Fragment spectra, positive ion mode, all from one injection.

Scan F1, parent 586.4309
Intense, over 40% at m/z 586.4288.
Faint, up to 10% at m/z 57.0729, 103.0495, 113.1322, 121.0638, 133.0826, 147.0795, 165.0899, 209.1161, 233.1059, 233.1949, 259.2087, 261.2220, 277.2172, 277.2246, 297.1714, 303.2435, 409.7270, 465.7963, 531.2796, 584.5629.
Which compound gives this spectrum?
Small ions: 113.1322 C8H17+, 103.0495 C3H7N2O2+. tR 5.9 min.

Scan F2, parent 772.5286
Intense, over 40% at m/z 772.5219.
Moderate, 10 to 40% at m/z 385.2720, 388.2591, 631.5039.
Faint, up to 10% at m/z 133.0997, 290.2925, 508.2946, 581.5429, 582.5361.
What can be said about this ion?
A weak lead: PE O-40:9, C45H74NO7P, [M+H]+. Estimated probability 0.69. tR 6.2 min.
Assigned peaks: 772.5219 C45H75NO7P+ (precursor) | 508.2946 C28H45O6P+• | 388.2591 C20H39NO4P+

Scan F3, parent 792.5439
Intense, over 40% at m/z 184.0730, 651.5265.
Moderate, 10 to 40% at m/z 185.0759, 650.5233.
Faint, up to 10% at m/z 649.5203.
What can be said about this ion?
Tentative composition C45H77NO8P+. The selected precursor is its M+2 isotope peak. Estimated probability 0.71. tR 6.4 min.

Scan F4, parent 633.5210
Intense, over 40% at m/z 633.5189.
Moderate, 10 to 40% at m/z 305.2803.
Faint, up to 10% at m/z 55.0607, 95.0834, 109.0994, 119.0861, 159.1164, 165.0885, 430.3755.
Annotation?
Small ions: 159.1164 C12H15+, 119.0861 C9H11+. tR 6.6 min.

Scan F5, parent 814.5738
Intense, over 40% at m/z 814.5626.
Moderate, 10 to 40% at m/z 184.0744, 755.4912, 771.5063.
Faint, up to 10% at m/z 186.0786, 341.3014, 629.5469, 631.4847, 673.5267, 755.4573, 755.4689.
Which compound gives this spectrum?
Tentative composition C46H82NNaO7P+. tR 6.7 min.

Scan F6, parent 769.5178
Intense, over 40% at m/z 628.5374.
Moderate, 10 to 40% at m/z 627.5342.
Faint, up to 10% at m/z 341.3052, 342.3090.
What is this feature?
Tentative composition C44H75NaO7P+. This ion alone may not settle the call. tR 6.9 min.

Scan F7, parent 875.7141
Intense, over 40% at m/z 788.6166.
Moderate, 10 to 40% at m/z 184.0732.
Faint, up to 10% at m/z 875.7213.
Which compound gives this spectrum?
A weak lead: PC 41:1, C49H96NO8P, [M+NH4]+. Estimated probability 0.56. tR 7.4 min.
Assigned peaks: 875.7213 C49H100N2O8P+ (precursor) | 788.6166 C44H87NO8P+ | 184.0732 C5H15NO4P+

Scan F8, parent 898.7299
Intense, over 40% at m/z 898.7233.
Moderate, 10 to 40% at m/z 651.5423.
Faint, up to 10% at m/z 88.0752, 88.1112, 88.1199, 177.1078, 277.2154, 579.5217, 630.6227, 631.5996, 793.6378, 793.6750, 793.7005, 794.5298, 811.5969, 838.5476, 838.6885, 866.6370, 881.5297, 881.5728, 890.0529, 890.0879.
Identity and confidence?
Small ions: 88.1112 C5H14N+, 88.0752 C4H10NO+. tR 7.8 min.

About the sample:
Species: Rattus norvegicus
Strain: high capacity runner (HCR)
Method: positive mode
Treatment: 10 minutes exercise
Material: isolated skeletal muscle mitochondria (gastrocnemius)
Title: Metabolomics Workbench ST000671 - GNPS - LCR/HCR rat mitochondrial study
Keywords: Metabolomics Workbench, ST000671, MS analysis
